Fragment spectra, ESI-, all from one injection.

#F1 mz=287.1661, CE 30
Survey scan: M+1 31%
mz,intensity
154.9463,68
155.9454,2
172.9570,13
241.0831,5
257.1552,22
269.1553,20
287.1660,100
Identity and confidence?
Precursor loses H2O to 269.1553, CH2O to 257.1552. It comes off at 13.4 min.

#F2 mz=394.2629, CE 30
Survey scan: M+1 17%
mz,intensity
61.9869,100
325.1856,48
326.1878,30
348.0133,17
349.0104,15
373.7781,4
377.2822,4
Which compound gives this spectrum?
Tentative formulas, best first: C22H36NO5- (65% of fragment height). It comes off at 13.4 min.

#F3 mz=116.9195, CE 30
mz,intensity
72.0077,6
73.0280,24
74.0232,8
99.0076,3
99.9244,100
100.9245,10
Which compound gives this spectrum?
No annotation. The spectrum may be mixed. It comes off at 13.4 min.

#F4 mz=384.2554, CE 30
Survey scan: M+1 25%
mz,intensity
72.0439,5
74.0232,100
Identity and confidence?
Likely the lipid FA 22:6 amide of glycine (C24H35NO3, [M-H]-). It comes off at 13.4 min.
Annotated peaks: m/z 74.0232 C2H4NO2-; m/z 72.0439 C3H6NO-

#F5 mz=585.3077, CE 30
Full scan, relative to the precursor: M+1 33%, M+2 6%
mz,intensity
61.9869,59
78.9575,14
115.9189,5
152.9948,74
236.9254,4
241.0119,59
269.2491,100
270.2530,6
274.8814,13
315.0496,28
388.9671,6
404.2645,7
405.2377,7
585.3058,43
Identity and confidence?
Composition C26H50O12P-; not identified further. A better scan would help confirm this. It comes off at 13.4 min.

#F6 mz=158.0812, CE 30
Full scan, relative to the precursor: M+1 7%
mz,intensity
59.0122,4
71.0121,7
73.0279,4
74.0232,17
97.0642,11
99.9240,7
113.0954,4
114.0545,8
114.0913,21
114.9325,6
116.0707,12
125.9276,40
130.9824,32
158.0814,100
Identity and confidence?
Ion formula probably C7H12NO3-. It comes off at 13.5 min.

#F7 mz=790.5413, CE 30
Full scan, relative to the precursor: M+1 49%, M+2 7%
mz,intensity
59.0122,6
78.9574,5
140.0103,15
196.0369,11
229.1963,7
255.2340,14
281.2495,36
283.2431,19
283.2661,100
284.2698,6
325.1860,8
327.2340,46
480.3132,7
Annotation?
Composition C45H77NO8P-; not identified further. It comes off at 13.5 min.

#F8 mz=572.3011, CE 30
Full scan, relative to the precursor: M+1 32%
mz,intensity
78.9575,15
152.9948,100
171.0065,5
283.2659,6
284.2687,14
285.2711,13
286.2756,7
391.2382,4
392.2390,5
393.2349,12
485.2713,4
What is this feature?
A weak lead: LPS 22:4, C28H48NO9P, [M-H]-. It comes off at 13.5 min.
Annotated peaks: m/z 392.2390 C22H34NO5-; m/z 152.9948 C3H6O5P-; m/z 78.9575 O3P-

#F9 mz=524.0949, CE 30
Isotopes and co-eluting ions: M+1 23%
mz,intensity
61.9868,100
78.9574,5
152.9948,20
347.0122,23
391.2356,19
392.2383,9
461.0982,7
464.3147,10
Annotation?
Tentative formulas, best first: C22H23NO12P- (60% of fragment height). It comes off at 13.5 min.

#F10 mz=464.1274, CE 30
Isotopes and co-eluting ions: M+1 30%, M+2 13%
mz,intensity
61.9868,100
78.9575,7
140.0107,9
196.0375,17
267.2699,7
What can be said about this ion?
Tentative formulas, best first: C25H23NO6P- (84% of fragment height). It comes off at 13.5 min.

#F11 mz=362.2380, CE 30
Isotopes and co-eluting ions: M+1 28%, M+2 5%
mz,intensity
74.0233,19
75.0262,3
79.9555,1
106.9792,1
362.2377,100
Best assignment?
Tentatively Tau-C16:0, CCCCCCCCCCCCCCCC(=O)NCCS(=O)(=O)O or a related isomer (C18H37NO4S, [M-H]-). Likely class: Fatty Acyls. A better scan would help confirm this. It comes off at 13.5 min.
Candidates for C18H37NO4S [M-H]-, with the chance of each: Tau-C16:0, CCCCCCCCCCCCCCCC(=O)NCCS(=O)(=O)O: 0.70; none of these: 0.30
Annotated peaks: m/z 362.2377 C18H36NO4S- (precursor); m/z 74.0233 C2H4NO2-

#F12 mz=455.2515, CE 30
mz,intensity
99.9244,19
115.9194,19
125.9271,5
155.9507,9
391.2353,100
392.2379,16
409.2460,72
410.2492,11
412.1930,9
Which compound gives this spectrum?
Tentative formulas, best first: C26H35N2O5- (63% of fragment height). Assuming C26H35N2O5-: fragment formulas: 409.2460 C25H33N2O3-, 391.2353 C25H31N2O2-. Precursor loses CH2O2 to 409.2460, CH2O2 + H2O to 391.2353. The spectrum may be mixed. It comes off at 13.5 min.

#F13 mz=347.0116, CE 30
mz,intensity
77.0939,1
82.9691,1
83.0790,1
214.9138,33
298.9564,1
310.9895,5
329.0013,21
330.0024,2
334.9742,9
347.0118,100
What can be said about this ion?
Precursor loses H2O to 329.0013, 2 H2O to 310.9895. It comes off at 13.5 min.

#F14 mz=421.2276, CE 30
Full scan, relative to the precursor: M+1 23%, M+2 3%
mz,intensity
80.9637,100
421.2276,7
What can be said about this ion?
Ion formula probably C20H37O7S-. A better scan would help confirm this. It comes off at 13.5 min.
Candidates for C20H38O7S [M-H]-, with the chance of each: Docusate, CCCCC(CC)COC(=O)CC(C(=O)OCC(CC)CCCC)S(=O)(=O)O: 0.13; 1,4-dioctoxy-1,4-dioxobutane-2-sulfonic acid, CCCCCCCCOC(=O)CC(C(=O)OCCCCCCCC)S(=O)(=O)O: 0.03; none of these: 0.84
Annotated peaks: m/z 80.9637 HO3S-

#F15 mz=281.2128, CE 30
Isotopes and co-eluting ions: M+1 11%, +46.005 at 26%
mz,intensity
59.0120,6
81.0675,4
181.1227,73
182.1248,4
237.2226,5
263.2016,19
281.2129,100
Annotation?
Likely the lipid FA 17:2;O (C17H30O3, [M-H]-). It comes off at 13.5 min.
Annotated peaks: m/z 263.2016 C17H27O2- loss of H2O; m/z 237.2226 C16H29O- loss of CO2; m/z 181.1227 C11H17O2-; m/z 59.0120 C2H3O2-

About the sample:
Source: Mus musculus
Instrument: Thermo Q Exactive Orbitrap
Study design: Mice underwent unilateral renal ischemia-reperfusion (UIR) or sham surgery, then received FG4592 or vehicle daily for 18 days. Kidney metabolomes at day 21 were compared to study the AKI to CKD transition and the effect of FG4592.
Run details: time: day 21 after surgery; strain: C57BL/6; method: negative mode; treatment: sham surgery; material: kidney
Project: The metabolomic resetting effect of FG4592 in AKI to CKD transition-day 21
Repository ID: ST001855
